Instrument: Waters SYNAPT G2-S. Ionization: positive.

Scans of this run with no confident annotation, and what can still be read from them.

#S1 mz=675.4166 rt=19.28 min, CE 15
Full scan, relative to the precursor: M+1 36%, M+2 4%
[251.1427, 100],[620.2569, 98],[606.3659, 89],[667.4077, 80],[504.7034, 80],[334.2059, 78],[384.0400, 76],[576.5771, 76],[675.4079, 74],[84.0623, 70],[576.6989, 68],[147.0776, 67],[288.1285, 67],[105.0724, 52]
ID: Reads as multiply charged ion. This ion alone may not settle the call. (p = 0.90)

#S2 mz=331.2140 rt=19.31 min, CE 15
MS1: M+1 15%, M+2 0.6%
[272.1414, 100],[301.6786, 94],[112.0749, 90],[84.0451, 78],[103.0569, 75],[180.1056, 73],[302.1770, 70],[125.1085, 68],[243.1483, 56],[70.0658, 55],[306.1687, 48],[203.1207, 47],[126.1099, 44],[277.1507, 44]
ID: Neutral losses: C3H9N to 272.1414. Fragments with one fitting formula: 125.1085 C7H13N2+, 84.0451 C4H6NO+, 70.0658 C4H8N+. Often a marker: 84.0451 (glutamate or glutamine fragment), 70.0658 (proline immonium); isomers are possible.

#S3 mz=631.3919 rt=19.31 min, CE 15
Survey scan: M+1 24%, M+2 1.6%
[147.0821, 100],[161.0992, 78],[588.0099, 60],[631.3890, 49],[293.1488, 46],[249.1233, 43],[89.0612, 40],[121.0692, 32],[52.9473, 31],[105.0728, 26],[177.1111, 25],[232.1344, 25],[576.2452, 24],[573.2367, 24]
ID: Reads as multiply charged ion. This ion alone may not settle the call. (p = 0.90)

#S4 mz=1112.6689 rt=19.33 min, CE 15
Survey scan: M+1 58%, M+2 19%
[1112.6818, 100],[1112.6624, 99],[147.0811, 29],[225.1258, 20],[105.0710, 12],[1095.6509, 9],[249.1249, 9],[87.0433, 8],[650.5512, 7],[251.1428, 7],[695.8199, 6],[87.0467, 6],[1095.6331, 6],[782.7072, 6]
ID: Neutral losses: NH3 to 1095.6331. Fragments with one fitting formula: 87.0433 C4H7O2+.

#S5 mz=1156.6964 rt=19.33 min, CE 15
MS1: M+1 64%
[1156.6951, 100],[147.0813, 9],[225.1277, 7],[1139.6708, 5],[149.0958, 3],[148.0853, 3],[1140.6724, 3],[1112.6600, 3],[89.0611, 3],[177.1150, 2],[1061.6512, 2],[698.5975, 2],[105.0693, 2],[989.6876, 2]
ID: Neutral losses: NH3 to 1139.6708. Fragments with one fitting formula: 89.0611 C4H9O2+. Often a marker: 89.0611 (polyethylene glycol unit); isomers are possible.

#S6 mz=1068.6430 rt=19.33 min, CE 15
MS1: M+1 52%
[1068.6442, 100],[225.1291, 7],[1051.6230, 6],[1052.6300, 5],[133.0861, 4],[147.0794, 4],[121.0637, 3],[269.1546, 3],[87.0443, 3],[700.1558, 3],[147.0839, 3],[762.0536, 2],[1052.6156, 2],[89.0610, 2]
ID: Neutral losses: NH3 to 1051.6230. Fragments with one fitting formula: 89.0610 C4H9O2+, 87.0443 C4H7O2+. Often a marker: 89.0610 (polyethylene glycol unit); isomers are possible.

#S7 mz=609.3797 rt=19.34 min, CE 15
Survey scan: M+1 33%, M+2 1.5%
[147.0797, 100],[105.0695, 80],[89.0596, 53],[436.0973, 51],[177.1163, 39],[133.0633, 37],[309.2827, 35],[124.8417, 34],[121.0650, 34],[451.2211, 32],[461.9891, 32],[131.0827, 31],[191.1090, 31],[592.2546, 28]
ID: Fragments with one fitting formula: 89.0596 C4H9O2+. Often a marker: 89.0596 (polyethylene glycol unit); isomers are possible.

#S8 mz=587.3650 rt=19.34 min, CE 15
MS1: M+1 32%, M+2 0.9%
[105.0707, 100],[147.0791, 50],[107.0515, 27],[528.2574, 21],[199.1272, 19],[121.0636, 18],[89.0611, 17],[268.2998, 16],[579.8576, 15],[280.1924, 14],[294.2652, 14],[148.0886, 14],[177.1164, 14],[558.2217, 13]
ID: Reads as multiply charged ion. This ion alone may not settle the call. (p = 0.90)

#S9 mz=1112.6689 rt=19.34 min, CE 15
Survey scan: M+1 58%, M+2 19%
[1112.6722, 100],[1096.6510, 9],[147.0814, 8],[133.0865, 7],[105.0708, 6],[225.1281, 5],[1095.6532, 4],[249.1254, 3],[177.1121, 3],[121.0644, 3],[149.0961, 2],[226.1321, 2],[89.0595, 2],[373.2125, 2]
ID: Fragments with one fitting formula: 89.0595 C4H9O2+. Often a marker: 89.0595 (polyethylene glycol unit); isomers are possible.

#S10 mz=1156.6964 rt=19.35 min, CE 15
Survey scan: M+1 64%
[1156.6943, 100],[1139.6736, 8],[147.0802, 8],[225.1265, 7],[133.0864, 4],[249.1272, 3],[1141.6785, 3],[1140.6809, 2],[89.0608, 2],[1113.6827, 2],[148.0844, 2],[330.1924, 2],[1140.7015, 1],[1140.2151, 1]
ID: Neutral losses: NH3 to 1139.6736, HNCO to 1113.6827. Fragments with one fitting formula: 89.0608 C4H9O2+. Often a marker: 89.0608 (polyethylene glycol unit); isomers are possible.

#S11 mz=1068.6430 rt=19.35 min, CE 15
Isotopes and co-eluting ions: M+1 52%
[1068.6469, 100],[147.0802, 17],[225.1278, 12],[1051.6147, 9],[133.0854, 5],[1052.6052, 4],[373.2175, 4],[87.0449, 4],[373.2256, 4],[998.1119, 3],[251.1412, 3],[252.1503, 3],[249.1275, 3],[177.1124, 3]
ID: Neutral losses: NH3 to 1051.6147. Fragments with one fitting formula: 87.0449 C4H7O2+.

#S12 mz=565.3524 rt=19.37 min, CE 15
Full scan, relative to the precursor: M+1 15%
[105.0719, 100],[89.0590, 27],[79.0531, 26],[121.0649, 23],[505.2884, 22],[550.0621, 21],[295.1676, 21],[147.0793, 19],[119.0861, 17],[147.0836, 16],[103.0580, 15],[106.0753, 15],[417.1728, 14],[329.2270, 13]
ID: Fragments with one fitting formula: 89.0590 C4H9O2+. Often a marker: 89.0590 (polyethylene glycol unit); isomers are possible.

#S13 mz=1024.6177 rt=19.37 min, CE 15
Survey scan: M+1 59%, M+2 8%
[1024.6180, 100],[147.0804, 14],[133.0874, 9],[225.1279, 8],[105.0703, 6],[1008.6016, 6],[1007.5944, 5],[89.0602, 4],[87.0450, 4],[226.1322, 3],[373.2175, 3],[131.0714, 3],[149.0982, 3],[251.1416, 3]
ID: Neutral losses: NH3 to 1007.5944. Fragments with one fitting formula: 89.0602 C4H9O2+, 87.0450 C4H7O2+. Often a marker: 89.0602 (polyethylene glycol unit); isomers are possible.

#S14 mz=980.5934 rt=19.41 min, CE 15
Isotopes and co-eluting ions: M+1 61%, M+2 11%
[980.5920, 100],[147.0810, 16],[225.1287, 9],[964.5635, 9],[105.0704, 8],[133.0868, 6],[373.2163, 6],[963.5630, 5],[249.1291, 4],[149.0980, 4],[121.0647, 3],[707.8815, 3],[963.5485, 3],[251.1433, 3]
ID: Neutral losses: NH3 to 963.5630.

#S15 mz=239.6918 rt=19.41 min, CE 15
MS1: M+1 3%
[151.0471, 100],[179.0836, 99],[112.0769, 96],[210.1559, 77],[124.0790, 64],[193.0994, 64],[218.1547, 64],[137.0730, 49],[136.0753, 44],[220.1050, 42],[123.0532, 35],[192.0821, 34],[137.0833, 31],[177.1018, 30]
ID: No confident match or formula.

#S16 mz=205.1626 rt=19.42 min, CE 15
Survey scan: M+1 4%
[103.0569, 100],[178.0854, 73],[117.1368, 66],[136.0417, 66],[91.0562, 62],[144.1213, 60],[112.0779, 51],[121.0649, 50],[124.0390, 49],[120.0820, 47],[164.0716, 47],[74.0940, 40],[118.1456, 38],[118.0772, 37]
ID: Fragments with one fitting formula: 117.1368 C6H17N2+.

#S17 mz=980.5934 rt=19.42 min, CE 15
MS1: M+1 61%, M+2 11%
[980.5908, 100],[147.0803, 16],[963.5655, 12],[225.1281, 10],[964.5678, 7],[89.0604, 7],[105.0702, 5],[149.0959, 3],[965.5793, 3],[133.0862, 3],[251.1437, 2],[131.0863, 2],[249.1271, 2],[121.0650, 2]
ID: Neutral losses: NH3 to 963.5655. Fragments with one fitting formula: 89.0604 C4H9O2+. Often a marker: 89.0604 (polyethylene glycol unit); isomers are possible.

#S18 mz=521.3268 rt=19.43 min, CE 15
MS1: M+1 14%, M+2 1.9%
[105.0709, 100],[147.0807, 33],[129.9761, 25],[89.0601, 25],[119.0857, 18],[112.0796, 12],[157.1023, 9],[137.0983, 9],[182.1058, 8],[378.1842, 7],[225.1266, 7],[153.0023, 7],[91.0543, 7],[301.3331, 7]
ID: Reads as multiply charged ion. This ion alone may not settle the call. (p = 0.90)

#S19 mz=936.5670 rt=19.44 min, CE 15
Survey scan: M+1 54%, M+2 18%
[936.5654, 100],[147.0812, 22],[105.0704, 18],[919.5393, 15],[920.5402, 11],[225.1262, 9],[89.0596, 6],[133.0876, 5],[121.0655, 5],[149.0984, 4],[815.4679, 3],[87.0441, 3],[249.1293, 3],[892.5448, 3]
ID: Neutral losses: NH3 to 919.5393. Fragments with one fitting formula: 89.0596 C4H9O2+, 87.0441 C4H7O2+. Often a marker: 89.0596 (polyethylene glycol unit); isomers are possible.

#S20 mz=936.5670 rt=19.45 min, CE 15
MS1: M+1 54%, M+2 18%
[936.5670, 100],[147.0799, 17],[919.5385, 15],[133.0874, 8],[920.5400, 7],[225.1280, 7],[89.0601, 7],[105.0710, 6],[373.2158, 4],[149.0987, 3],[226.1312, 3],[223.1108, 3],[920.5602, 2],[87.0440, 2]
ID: Neutral losses: NH3 to 919.5385. Fragments with one fitting formula: 89.0601 C4H9O2+, 87.0440 C4H7O2+. Often a marker: 89.0601 (polyethylene glycol unit); isomers are possible.

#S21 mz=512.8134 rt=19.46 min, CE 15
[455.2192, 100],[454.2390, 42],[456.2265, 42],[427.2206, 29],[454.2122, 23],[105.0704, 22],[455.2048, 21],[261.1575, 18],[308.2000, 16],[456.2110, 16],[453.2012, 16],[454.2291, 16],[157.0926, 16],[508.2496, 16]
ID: Unassigned. The spectrum may be mixed.

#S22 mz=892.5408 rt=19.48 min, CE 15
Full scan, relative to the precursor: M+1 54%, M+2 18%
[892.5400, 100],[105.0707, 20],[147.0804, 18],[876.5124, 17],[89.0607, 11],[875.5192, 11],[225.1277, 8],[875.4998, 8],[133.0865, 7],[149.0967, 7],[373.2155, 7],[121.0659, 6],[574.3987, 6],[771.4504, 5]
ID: Best ion formula, uncertain: C48H78NO14+. This spectrum alone may not be enough to confirm it. (p = 0.70).
Annotated peaks: 105.0707: C8H9+ | 121.0659: C8H9O+ | 147.0804: C10H11O+ | 149.0967: C10H13O+ | 225.1277: C16H17O+ | 373.2155: C26H29O2+ | 771.4504: C40H67O14+ loss of C8H11N | 875.5192: C48H75O14+ loss of NH3 | 876.5124: C47H74NO14+ loss of CH4 | 892.5400: precursor

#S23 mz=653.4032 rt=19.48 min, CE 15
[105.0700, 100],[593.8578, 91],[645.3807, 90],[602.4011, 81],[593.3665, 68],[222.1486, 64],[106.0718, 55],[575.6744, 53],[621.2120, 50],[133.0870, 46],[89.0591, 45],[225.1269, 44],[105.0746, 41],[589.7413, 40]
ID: Reads as multiply charged ion. This ion alone may not settle the call. (p = 0.90) The spectrum may be mixed.

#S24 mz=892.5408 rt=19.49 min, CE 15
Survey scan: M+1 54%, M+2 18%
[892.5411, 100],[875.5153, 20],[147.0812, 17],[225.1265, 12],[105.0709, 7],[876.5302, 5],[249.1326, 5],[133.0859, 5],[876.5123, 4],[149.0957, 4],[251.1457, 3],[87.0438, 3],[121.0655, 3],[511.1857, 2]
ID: Best ion formula, uncertain: C48H78NO14+. This spectrum alone may not be enough to confirm it. (p = 0.62).
Annotated peaks: 87.0438: C4H7O2+ | 105.0709: C8H9+ | 121.0655: C8H9O+ | 147.0812: C10H11O+ | 149.0957: C10H13O+ | 225.1265: C16H17O+ | 249.1326: C11H21O6+ | 251.1457: C11H23O6+ | 875.5153: C48H75O14+ loss of NH3 | 876.5123: C47H74NO14+ loss of CH4 | 892.5411: precursor
Structure candidates for C48H74O14 [M+NH4]+, most likely first: CC(c1ccccc1)c1ccc(OCCOCCOCCOCCOCCOCCOCCOCCOCCOCCOCCOCCOCCO)c(C(C)c2ccccc2)c1 (17%) | something else (83%)

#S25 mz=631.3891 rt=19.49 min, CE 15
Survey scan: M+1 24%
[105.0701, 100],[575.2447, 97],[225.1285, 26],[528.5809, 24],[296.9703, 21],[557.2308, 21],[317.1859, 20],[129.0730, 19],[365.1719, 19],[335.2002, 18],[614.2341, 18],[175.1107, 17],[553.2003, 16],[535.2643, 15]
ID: Reads as multiply charged ion. This ion alone may not settle the call. (p = 0.90)

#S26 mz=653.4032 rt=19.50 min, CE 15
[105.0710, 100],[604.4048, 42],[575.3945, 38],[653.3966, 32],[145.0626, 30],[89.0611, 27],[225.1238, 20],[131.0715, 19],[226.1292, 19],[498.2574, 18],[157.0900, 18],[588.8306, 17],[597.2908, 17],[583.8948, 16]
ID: Reads as multiply charged ion. This ion alone may not settle the call. (p = 0.90) The spectrum may be mixed.

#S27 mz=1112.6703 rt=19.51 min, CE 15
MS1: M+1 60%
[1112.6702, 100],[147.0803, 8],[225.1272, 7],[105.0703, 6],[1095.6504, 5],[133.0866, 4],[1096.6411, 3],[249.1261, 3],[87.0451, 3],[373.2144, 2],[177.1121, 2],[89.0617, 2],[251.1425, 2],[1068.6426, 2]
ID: Neutral losses: NH3 to 1095.6504. Fragments with one fitting formula: 87.0451 C4H7O2+.

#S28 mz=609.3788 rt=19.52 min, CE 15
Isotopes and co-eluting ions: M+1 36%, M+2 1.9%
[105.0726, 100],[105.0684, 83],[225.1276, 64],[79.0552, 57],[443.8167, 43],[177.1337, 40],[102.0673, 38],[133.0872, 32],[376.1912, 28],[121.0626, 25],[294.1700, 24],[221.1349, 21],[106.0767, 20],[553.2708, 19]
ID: Reads as multiply charged ion. This ion alone may not settle the call. (p = 0.90)

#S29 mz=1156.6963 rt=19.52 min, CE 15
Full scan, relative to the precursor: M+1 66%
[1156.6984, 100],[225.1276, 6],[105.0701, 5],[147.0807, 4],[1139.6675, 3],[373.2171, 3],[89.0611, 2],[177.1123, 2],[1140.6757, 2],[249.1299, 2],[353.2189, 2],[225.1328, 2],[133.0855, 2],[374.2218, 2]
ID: Neutral losses: NH3 to 1139.6675. Fragments with one fitting formula: 89.0611 C4H9O2+. Often a marker: 89.0611 (polyethylene glycol unit); isomers are possible.
